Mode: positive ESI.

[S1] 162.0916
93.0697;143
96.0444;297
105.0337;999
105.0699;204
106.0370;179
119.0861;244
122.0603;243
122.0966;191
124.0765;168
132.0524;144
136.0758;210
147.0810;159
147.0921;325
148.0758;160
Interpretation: C10H12NO+; most likely C10H11NO as [M+H]+. No structure assigned. Observed at 3.1 min.
Peak formulas, by exact mass: 93.0697 C7H9+; 96.0444 C5H6NO+; 105.0337 C7H5O+; 105.0699 C8H9+; 119.0861 C9H11+; 122.0603 C7H8NO+; 124.0765 C7H10NO+; 136.0758 C8H10NO+; 148.0758 C9H10NO+

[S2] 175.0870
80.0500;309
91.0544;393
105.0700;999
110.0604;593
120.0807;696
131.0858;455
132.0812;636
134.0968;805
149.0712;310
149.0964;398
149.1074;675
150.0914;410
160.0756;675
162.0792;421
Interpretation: Ion formula probably C10H11N2O+. Observed at 3.1 min.
Peak formulas, by exact mass: 80.0500 C5H6N+; 91.0544 C7H7+; 105.0700 C8H9+; 110.0604 C6H8NO+; 120.0807 C8H10N+; 132.0812 C9H10N+; 149.0712 C8H9N2O+; 162.0792 C9H10N2O+•

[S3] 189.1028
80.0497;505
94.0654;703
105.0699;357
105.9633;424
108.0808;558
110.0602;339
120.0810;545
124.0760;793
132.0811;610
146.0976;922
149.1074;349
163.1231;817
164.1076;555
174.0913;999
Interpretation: Composition C11H13N2O+; not identified further. A better scan would help confirm this. Observed at 3.1 min.
Peak formulas, by exact mass: 80.0497 C5H6N+; 94.0654 C6H8N+; 105.0699 C8H9+; 108.0808 C7H10N+; 110.0602 C6H8NO+; 120.0810 C8H10N+; 124.0760 C7H10NO+; 132.0811 C9H10N+; 146.0976 C10H12N+

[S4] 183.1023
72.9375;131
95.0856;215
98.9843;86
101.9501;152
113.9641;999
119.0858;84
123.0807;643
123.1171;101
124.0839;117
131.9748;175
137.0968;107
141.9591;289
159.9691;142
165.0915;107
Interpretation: C10H15O3+; most likely C10H14O3 as [M+H]+. No structure assigned. Some main peaks are unassigned, so the spectrum may be mixed. Observed at 3.1 min.

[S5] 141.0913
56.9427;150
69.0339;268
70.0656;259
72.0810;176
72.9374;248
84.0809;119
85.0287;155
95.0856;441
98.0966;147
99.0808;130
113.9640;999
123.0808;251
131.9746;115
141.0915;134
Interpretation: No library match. No formula scored well. Neutral losses: H2O to 123.0808, C2H2O to 99.0808, CH2O2 to 95.0856, C4H8 to 85.0287. By mass alone: 123.0808 C8H11O+, 99.0808 C6H11O+, 95.0856 C7H11+, 85.0287 C4H5O2+, 84.0809 C5H10N+, 72.0810 C4H10N+, 70.0656 C4H8N+, 69.0339 C4H5O+. Possible markers: 70.0656 (proline immonium). Observed at 3.1 min.

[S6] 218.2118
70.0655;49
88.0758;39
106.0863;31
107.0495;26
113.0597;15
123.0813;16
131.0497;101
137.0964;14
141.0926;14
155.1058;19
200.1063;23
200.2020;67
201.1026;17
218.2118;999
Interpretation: Composition C12H28NO2+; not identified further. Observed at 3.1 min.

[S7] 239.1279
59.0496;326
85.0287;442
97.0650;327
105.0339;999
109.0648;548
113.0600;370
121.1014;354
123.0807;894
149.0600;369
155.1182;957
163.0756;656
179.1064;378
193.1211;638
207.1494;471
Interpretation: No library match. No formula scored well. Neutral losses: C2H4O2 to 179.1064. By mass alone: 123.0807 C8H11O+, 121.1014 C9H13+, 113.0600 C6H9O2+, 97.0650 C6H9O+, 85.0287 C4H5O2+, 59.0496 C3H7O+. Observed at 3.2 min.

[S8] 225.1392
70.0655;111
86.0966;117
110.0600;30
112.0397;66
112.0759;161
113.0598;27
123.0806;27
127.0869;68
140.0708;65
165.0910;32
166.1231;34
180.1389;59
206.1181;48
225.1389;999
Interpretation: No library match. No formula scored well. By mass alone: 86.0966 C5H12N+. Possible markers: 86.0966 (leucine or isoleucine immonium). Observed at 3.2 min.

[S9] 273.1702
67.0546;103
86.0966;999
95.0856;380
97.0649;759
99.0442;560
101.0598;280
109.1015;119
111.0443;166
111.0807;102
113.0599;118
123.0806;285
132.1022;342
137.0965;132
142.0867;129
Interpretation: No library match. No formula scored well. By mass alone: 137.0965 C9H13O+, 111.0807 C7H11O+, 111.0443 C6H7O2+, 109.1015 C8H13+, 99.0442 C5H7O2+, 95.0856 C7H11+, 86.0966 C5H12N+, 67.0546 C5H7+. Possible markers: 86.0966 (leucine or isoleucine immonium). Observed at 3.2 min.

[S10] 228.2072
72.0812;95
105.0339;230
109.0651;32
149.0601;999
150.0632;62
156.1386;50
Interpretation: Ion formula probably C12H26N3O+. A better scan would help confirm this. Some main peaks are unassigned, so the spectrum may be mixed. Observed at 3.2 min.

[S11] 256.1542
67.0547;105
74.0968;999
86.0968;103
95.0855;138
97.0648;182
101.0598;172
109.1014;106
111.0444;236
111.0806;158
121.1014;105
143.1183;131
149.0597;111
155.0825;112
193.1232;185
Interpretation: Ion formula probably C13H22NO4+. Another ion of the same compound would help confirm this. Observed at 3.2 min.
Peak formulas, by exact mass: 67.0547 C5H7+; 95.0855 C7H11+; 97.0648 C6H9O+; 101.0598 C5H9O2+; 109.1014 C8H13+; 111.0444 C6H7O2+; 111.0806 C7H11O+; 121.1014 C9H13+; 193.1232 C12H17O2+

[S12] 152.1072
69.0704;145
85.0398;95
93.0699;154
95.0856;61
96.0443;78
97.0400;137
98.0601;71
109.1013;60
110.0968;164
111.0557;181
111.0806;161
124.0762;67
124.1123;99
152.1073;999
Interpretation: Composition C9H14NO+; not identified further. Observed at 3.2 min.
Peak formulas, by exact mass: 69.0704 C5H9+; 93.0699 C7H9+; 95.0856 C7H11+; 96.0443 C5H6NO+; 98.0601 C5H8NO+; 109.1013 C8H13+; 110.0968 C7H12N+; 111.0806 C7H11O+; 124.0762 C7H10NO+; 124.1123 C8H14N+; 152.1073 C9H14NO+ (precursor)

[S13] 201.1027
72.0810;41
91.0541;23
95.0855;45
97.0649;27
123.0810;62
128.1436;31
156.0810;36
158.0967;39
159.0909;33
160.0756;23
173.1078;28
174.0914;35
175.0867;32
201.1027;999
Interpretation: Composition C12H13N2O+; not identified further. A better scan would help confirm this. Observed at 3.2 min.
Peak formulas, by exact mass: 91.0541 C7H7+; 97.0649 C6H9O+; 123.0810 C8H11O+; 156.0810 C11H10N+; 158.0967 C11H12N+; 160.0756 C10H10NO+; 173.1078 C11H13N2+; 174.0914 C11H12NO+; 175.0867 C10H11N2O+; 201.1027 C12H13N2O+ (precursor)

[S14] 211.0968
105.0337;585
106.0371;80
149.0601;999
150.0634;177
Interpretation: Likely 2-(2-Hydroxyethoxy)ethyl benzoate, O=C(OCCOCCO)c1ccccc1 (C11H14O4, [M+H]+). Likely class: Benzene and substituted derivatives. Observed at 3.2 min.
Peak formulas, by exact mass: 105.0337 C7H5O+ benzoyl; 149.0601 C9H9O2+
Possible structures for C11H14O4 [M+H]+ (probability): 0.76 2-(2-Hydroxyethoxy)ethyl benzoate, O=C(OCCOCCO)c1ccccc1; 0.24 other

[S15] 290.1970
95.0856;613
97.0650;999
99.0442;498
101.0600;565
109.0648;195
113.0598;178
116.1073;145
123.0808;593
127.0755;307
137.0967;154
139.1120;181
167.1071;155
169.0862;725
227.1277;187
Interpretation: C14H28NO5+; most likely C14H24O5 as [M+NH4]+. No structure assigned. Observed at 3.3 min.
Peak formulas, by exact mass: 95.0856 C7H11+; 97.0650 C6H9O+; 99.0442 C5H7O2+; 101.0600 C5H9O2+; 109.0648 C7H9O+; 113.0598 C6H9O2+; 123.0808 C8H11O+; 127.0755 C7H11O2+; 137.0967 C9H13O+; 139.1120 C9H15O+; 227.1277 C12H19O4+

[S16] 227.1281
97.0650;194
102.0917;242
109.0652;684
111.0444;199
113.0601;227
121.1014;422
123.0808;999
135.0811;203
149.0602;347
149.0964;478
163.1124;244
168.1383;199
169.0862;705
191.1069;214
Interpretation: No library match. No formula scored well. Neutral losses: 2 H2O to 191.1069, CH2O2 + H2O to 163.1124. By mass alone: 163.1124 C11H15O+, 149.0964 C10H13O+, 135.0811 C9H11O+, 123.0808 C8H11O+, 121.1014 C9H13+, 113.0601 C6H9O2+, 111.0444 C6H7O2+, 109.0652 C7H9O+, 102.0917 C5H12NO+, 97.0650 C6H9O+. Observed at 3.3 min.

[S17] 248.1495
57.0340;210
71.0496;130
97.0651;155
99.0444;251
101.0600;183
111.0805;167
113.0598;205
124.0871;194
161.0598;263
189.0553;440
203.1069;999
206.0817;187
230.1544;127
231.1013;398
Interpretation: Ion formula probably C11H22NO5+. A better scan would help confirm this. Observed at 3.4 min.

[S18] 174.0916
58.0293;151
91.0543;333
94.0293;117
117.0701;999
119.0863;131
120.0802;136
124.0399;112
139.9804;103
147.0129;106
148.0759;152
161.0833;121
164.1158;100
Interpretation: Tentatively Fenmetramide, CC1NC(=O)COC1c1ccccc1 (C11H13NO2, [M+H-H2O]+). Observed at 3.4 min.
Peak formulas, by exact mass: 58.0293 C2H4NO+; 91.0543 C7H7+; 94.0293 C5H4NO+; 117.0701 C9H9+; 119.0863 C9H11+; 120.0802 C8H10N+; 148.0759 C9H10NO+; 161.0833 C10H11NO+•
Possible structures for C11H13NO2 [M+H-H2O]+ (probability): 0.57 Fenmetramide, CC1NC(=O)COC1c1ccccc1; 0.43 other

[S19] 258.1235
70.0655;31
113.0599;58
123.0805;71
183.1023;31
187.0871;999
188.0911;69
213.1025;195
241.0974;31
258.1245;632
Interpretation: C14H16N3O2+; most likely C14H15N3O2 as [M+H]+. No structure assigned. Observed at 3.4 min.
Peak formulas, by exact mass: 113.0599 C6H9O2+; 123.0805 C8H11O+; 187.0871 C11H11N2O+; 213.1025 C13H13N2O+; 258.1245 C14H16N3O2+ (precursor)

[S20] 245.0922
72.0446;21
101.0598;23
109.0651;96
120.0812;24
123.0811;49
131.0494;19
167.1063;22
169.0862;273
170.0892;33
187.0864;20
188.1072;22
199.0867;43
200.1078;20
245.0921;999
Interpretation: Composition C13H13N2O3+; not identified further. Observed at 3.4 min.

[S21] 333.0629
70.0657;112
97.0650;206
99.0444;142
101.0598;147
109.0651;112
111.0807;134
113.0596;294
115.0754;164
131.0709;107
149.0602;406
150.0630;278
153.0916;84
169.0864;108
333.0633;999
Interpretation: Tentatively Sulfadimethoxine, COc1cc(NS(=O)(=O)c2ccc(N)cc2)nc(OC)n1 (C12H14N4O4S, [M+Na]+). Another ion of the same compound would help confirm this. Observed at 3.4 min.
Peak formulas, by exact mass: 70.0657 C4H8N+; 97.0650 C6H9O+; 99.0444 C5H7O2+; 101.0598 C5H9O2+; 109.0651 C7H9O+; 111.0807 C7H11O+; 113.0596 C6H9O2+; 115.0754 C6H11O2+; 131.0709 C6H11O3+; 149.0602 C9H9O2+; 153.0916 C9H13O2+; 169.0864 C9H13O3+; 333.0633 C12H14N4NaO4S+ (precursor)

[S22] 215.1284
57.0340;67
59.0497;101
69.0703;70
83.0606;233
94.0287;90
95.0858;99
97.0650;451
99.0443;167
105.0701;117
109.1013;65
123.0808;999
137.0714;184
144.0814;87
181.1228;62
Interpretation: C11H19O4+; most likely C11H18O4 as [M+H]+. No structure assigned. Observed at 3.4 min.
Peak formulas, by exact mass: 57.0340 C3H5O+; 59.0497 C3H7O+; 69.0703 C5H9+; 95.0858 C7H11+; 97.0650 C6H9O+; 99.0443 C5H7O2+; 105.0701 C8H9+; 109.1013 C8H13+; 123.0808 C8H11O+

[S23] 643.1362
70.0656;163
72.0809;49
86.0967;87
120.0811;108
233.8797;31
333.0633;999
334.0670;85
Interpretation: Ion formula probably C24H28N8NaO8S2+. A better scan would help confirm this. Observed at 3.4 min.
Peak formulas, by exact mass: 70.0656 C4H8N+; 72.0809 C4H10N+; 86.0967 C5H12N+; 120.0811 C8H10N+

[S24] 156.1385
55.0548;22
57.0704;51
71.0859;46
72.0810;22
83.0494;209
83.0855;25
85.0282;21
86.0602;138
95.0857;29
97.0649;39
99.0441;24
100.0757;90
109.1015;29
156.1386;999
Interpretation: C9H18NO+; most likely C9H17NO as [M+H]+. No structure assigned. Observed at 3.4 min.
Peak formulas, by exact mass: 55.0548 C4H7+; 57.0704 C4H9+; 71.0859 C5H11+; 72.0810 C4H10N+; 83.0494 C5H7O+; 83.0855 C6H11+; 86.0602 C4H8NO+; 95.0857 C7H11+; 97.0649 C6H9O+; 100.0757 C5H10NO+; 109.1015 C8H13+; 156.1386 C9H18NO+ (precursor)

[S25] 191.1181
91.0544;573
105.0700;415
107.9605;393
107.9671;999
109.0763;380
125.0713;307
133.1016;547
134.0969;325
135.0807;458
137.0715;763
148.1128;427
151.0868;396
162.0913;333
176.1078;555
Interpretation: Ion formula probably C11H15N2O+. Observed at 3.6 min.
Peak formulas, by exact mass: 91.0544 C7H7+; 105.0700 C8H9+; 109.0763 C6H9N2+; 125.0713 C6H9N2O+; 133.1016 C10H13+; 134.0969 C9H12N+; 135.0807 C9H11O+; 137.0715 C7H9N2O+; 148.1128 C10H14N+; 151.0868 C8H11N2O+; 162.0913 C10H12NO+

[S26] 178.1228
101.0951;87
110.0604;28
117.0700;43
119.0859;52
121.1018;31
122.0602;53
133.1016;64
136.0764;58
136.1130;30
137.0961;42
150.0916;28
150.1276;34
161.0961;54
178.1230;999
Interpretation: Composition C11H16NO+; not identified further. Observed at 3.6 min.
Peak formulas, by exact mass: 110.0604 C6H8NO+; 117.0700 C9H9+; 119.0859 C9H11+; 121.1018 C9H13+; 122.0602 C7H8NO+; 133.1016 C10H13+; 136.0764 C8H10NO+; 136.1130 C9H14N+; 137.0961 C9H13O+; 150.0916 C9H12NO+; 150.1276 C10H16N+; 161.0961 C11H13O+; 178.1230 C11H16NO+ (precursor)

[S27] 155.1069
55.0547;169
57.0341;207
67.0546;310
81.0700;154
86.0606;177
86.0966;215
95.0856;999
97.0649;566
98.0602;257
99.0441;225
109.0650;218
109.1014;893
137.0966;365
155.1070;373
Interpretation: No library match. No formula scored well. Neutral losses: H2O to 137.0966, CH2O2 to 109.1014, C4H8 to 99.0441, C2H4O2 to 95.0856. By mass alone: 137.0966 C9H13O+, 109.1014 C8H13+, 109.0650 C7H9O+, 98.0602 C5H8NO+, 95.0856 C7H11+, 86.0966 C5H12N+, 86.0606 C4H8NO+, 81.0700 C6H9+, 67.0546 C5H7+, 57.0341 C3H5O+, 55.0547 C4H7+. Possible markers: 86.0966 (leucine or isoleucine immonium). Observed at 3.6 min.

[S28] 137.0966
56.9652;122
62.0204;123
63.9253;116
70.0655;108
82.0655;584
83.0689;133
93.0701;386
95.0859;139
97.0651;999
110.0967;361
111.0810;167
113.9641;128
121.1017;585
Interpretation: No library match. No formula scored well. Neutral losses: C2H2O to 95.0859. By mass alone: 121.1017 C9H13+, 111.0810 C7H11O+, 97.0651 C6H9O+, 95.0859 C7H11+, 93.0701 C7H9+, 82.0655 C5H8N+, 70.0655 C4H8N+. Observed at 3.6 min.

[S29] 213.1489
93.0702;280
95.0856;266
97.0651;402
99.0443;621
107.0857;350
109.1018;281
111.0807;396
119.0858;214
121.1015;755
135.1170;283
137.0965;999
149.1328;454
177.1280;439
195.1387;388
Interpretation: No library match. No formula scored well. Neutral losses: H2O to 195.1387, 2 H2O to 177.1280, CH2O2 + H2O to 149.1328. By mass alone: 149.1328 C11H17+, 137.0965 C9H13O+, 135.1170 C10H15+, 121.1015 C9H13+, 111.0807 C7H11O+, 109.1018 C8H13+, 107.0857 C8H11+, 99.0443 C5H7O2+, 97.0651 C6H9O+, 95.0856 C7H11+, 93.0702 C7H9+. Observed at 3.6 min.

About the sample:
Organism or sample type: Homo sapiens
Acquired on: Q Exactive
Material: tooth crown (enamel and dentin)
Treatment: hydrogen peroxide bleaching
Method: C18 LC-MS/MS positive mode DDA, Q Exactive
Project: phase 3 300 human teeth samples
Accession: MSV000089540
